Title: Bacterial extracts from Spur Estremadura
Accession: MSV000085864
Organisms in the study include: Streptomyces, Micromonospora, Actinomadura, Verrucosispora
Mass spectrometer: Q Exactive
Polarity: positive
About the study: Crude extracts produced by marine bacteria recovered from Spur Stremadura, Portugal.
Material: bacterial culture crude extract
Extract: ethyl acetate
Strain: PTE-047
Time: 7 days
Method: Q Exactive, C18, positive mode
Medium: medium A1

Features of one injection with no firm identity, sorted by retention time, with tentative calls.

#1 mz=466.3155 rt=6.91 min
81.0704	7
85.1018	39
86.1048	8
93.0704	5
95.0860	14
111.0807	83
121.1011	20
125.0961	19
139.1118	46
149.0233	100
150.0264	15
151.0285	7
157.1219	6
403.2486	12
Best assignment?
Best ion formula, uncertain: C26H44NO6+.
Annotated peaks: 81.0704 C6H9+ | 85.1018 C6H13+ | 93.0704 C7H9+ | 95.0860 C7H11+ | 111.0807 C7H11O+ | 121.1011 C9H13+ | 125.0961 C8H13O+ | 139.1118 C9H15O+ | 149.0233 C8H5O3+ | 157.1219 C9H17O2+ | 403.2486 C24H35O5+ (loss of C2H9NO)

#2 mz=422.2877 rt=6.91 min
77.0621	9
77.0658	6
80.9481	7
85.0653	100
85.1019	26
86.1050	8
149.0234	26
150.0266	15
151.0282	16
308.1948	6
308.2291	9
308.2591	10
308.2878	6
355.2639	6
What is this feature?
Best ion formula, uncertain: C24H40NO5+. A better scan would help confirm this.
Annotated peaks: 85.0653 C5H9O+ | 85.1019 C6H13+ | 149.0234 C8H5O3+ | 308.2591 C19H34NO2+ (loss of C5H6O3)

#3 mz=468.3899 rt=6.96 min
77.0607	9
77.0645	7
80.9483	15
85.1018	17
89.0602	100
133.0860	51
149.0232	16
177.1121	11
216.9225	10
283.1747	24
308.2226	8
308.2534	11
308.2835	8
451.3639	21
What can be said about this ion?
Likely formula C24H50O7 ([M+NH4]+, ion C24H54NO7+). Likely class: Organooxygen compounds.
Candidates for C24H50O7 [M+NH4]+, with the chance of each: Hexaethylene glycol monododecyl ether, CCCCCCCCCCCCOCCOCCOCCOCCOCCOCCO, p=0.38 | CCCCCCCCCCC(C)OCCOCCOCCOCCOCCOCCO (in silico), p=0.05 | something else, p=0.57
Annotated peaks: 77.0607 C3H9O2+ | 85.1018 C6H13+ | 283.1747 C12H27O7+ (loss of C12H27N) | 451.3639 C24H51O7+ (loss of NH3)

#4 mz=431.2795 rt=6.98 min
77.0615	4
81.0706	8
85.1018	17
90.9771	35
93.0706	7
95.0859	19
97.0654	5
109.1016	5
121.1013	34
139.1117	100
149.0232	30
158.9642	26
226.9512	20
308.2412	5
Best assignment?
Fragments with one fitting formula: 121.1013 C9H13+, 95.0859 C7H11+, 93.0706 C7H9+, 85.1018 C6H13+, 81.0706 C6H9+.

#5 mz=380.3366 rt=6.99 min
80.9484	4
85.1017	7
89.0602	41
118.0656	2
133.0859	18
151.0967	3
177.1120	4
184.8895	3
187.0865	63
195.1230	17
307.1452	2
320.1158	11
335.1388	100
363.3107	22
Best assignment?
Ion formula C20H46NO5+; adduct and structure open. Some main peaks are unassigned, so the spectrum may be mixed.

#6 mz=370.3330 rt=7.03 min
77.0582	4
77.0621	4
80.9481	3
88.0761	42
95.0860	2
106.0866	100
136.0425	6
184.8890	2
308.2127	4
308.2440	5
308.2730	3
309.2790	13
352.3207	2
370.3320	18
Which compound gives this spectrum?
Probably FA 18:1 amide of diethanolamine, C22H43NO3, as [M+H]+.
Annotated peaks: 88.0761 C4H10NO+ | 106.0866 C4H12NO2+ | 309.2790 C20H37O2+ (loss of C2H7NO) | 370.3320 C22H44NO3+ (precursor)

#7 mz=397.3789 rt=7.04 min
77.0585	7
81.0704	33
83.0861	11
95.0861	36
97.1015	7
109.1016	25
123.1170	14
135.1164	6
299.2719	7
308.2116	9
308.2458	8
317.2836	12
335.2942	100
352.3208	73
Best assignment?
Mass differences fit C2H7N to 352.3208. Fragments with one fitting formula: 135.1164 C10H15+, 123.1170 C9H15+, 109.1016 C8H13+, 97.1015 C7H13+, 95.0861 C7H11+, 83.0861 C6H11+, 81.0704 C6H9+. Candidate ion formulas, none certain: C24H49N2O2+ (59% of fragment height).

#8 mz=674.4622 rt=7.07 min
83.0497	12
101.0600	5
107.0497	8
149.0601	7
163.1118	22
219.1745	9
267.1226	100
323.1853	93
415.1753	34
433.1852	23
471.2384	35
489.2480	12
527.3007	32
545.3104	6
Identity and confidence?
Likely CC(C)(C)c1cc(CCC(=O)OCC(CO)(CO)COC(=O)CCc2cc(C(C)(C)C)c(O)c(C(C)(C)C)c2)cc(C(C)(C)C)c1O (C39H60O8, [M+NH4]+). Likely class: Benzene and substituted derivatives.
Candidates for C39H60O8 [M+NH4]+, with the chance of each: CC(C)(C)c1cc(CCC(=O)OCC(CO)(CO)COC(=O)CCc2cc(C(C)(C)C)c(O)c(C(C)(C)C)c2)cc(C(C)(C)C)c1O, p=0.77 | something else, p=0.23
Annotated peaks: 83.0497 C5H7O+ | 101.0600 C5H9O2+ | 107.0497 C7H7O+ hydroxybenzyl | 149.0601 C9H9O2+ | 163.1118 C11H15O+ | 219.1745 C15H23O+ (*Cc1cc(C(C)(C)C)c(O)c(C(C)(C)C)c1) | 267.1226 C14H19O5+ | 323.1853 C18H27O5+ | 433.1852 C23H29O8+ | 489.2480 C27H37O8+ (loss of C12H27N) | 545.3104 C31H45O8+ (loss of C8H19N)
